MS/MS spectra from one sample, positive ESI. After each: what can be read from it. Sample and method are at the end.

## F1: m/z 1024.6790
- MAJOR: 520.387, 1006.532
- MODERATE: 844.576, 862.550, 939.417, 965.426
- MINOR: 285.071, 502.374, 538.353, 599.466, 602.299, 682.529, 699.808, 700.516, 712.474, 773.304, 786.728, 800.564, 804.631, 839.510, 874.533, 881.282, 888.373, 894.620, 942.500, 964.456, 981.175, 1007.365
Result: Ion formula probably C52H98NO18+. This scan alone may not settle the call. Some main peaks are unassigned, so the spectrum may be mixed. Eluted at 17.7 min.

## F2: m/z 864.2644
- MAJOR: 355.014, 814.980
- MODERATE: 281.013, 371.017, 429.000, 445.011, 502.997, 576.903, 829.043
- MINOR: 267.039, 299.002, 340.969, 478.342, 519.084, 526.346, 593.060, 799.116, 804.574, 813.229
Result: Reads as siloxane background ion. This scan alone may not settle the call. Eluted at 18.7 min.

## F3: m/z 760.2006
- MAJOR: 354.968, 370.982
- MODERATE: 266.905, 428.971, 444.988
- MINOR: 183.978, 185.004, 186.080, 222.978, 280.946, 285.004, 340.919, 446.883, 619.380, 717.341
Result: Reads as siloxane background ion. This scan alone may not settle the call. Eluted at 17.8 min.

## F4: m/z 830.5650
- MAJOR: 146.982 [C2H5NaO4P+], 647.502
- MODERATE: 625.520 [C41H69O4+], 771.495 [C43H73NaO8P+ (C3H9N lost)]
- MINOR: 515.254, 830.569 [C46H82NNaO8P+ precursor]
Result: Ion C46H82NNaO8P+, likely [M+Na]+ of C46H82NO8P; structure open. Class: Glycerophospholipids. Eluted at 18.8 min.

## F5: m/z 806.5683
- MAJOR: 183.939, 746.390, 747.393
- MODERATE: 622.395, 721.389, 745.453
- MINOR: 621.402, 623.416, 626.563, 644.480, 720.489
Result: The ion is C46H81NO8P+. This scan alone may not settle the call. Some main peaks are unassigned, so the spectrum may be mixed. Eluted at 18.0 min.

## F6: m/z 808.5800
- MAJOR: 184.073 [C5H15NO4P+]
- MODERATE: 146.982, 624.505
- MINOR: 125.000, 602.523, 603.527, 625.508, 748.498, 749.501
Result: Tentatively the lipid PC 38:5 (C46H82NO8P, [M+H]+). Eluted at 19.2 min.

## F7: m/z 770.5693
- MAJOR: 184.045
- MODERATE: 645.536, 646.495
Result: Ion formula probably C43H81NO8P+. Eluted at 18.1 min.

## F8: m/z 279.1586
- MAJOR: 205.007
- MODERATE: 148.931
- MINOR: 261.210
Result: The ion is C16H23O4+. This scan alone may not settle the call. Some main peaks are unassigned, so the spectrum may be mixed. Eluted at 18.0 min.

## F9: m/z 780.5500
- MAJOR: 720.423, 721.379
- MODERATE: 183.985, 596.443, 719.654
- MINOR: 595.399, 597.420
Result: Ion formula probably C42H80NNaO8P+. Some main peaks are unassigned, so the spectrum may be mixed. Eluted at 17.6 min.

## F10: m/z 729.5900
- MAJOR: 183.993 [C7H5O4P+•], 681.070
- MODERATE: 711.492
- MINOR: 237.064 [C7H14N2O5P+]
Result: Ion formula probably C41H82N2O6P+. Eluted at 18.6 min.

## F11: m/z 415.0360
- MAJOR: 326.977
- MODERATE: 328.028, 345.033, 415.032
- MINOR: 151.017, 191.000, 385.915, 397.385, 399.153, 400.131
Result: Reads as inorganic or metal-containing ion. This scan alone may not settle the call. Eluted at 18.5 min.

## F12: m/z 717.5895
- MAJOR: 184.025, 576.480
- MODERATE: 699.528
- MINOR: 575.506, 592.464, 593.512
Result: Ion formula probably C40H82N2O6P+. This scan alone may not settle the call. Eluted at 19.3 min.

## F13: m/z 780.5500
- MAJOR: 146.982 [C2H5NaO4P+], 597.486, 721.478 [C39H71NaO8P+ (C3H9N lost)]
- MODERATE: 575.504 [C37H67O4+], 780.552 [C42H80NNaO8P+ precursor]
- MINOR: 465.238
Result: Ion C42H80NNaO8P+, likely [M+Na]+ of C42H80NO8P; structure open. Class: Glycerophospholipids. Eluted at 18.8 min.

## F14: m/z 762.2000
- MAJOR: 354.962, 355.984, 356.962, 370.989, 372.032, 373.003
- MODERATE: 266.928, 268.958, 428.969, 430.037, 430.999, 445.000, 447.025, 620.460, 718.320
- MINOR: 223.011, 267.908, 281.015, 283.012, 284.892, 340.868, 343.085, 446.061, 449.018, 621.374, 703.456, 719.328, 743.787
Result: Reads as siloxane background ion. This scan alone may not settle the call. Eluted at 17.8 min.

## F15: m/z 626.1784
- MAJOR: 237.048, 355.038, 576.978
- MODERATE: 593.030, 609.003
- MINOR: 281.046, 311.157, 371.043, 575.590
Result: Reads as siloxane background ion. This scan alone may not settle the call. Eluted at 17.5 min.

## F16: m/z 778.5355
- MAJOR: 146.982 [C2H5NaO4P+], 573.488 [C37H65O4+], 595.470
- MODERATE: 719.463 [C39H69NaO8P+ (C3H9N lost)]
- MINOR: 184.074, 441.238, 463.223 [C23H37NaO6P+], 778.536 [C42H78NNaO8P+ precursor]
Result: Ion formula probably C42H78NNaO8P+. Class: Glycerophospholipids. Eluted at 17.7 min.

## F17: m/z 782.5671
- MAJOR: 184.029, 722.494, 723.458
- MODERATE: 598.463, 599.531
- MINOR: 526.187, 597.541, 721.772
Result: Ion formula probably C44H81NO8P+. Eluted at 18.9 min.

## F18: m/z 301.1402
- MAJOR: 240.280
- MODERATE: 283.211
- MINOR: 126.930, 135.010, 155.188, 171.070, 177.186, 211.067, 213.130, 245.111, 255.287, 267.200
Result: The ion is C16H22NaO4+. This ion alone may not settle the call. Eluted at 18.0 min.

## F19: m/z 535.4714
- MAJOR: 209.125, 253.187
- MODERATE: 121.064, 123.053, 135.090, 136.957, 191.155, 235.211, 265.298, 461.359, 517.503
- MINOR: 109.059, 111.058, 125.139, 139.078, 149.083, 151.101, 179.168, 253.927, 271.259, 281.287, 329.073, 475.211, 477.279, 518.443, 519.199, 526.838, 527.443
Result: The ion is C34H63O4+. This scan alone may not settle the call. Some main peaks are unassigned, so the spectrum may be mixed. Eluted at 18.1 min.

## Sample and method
Sample origin: Homo sapiens
Acquired on: LTQ Velos ETD
Method: LC-MS/MS lipidomics positive mode
Material: blood plasma
Clinical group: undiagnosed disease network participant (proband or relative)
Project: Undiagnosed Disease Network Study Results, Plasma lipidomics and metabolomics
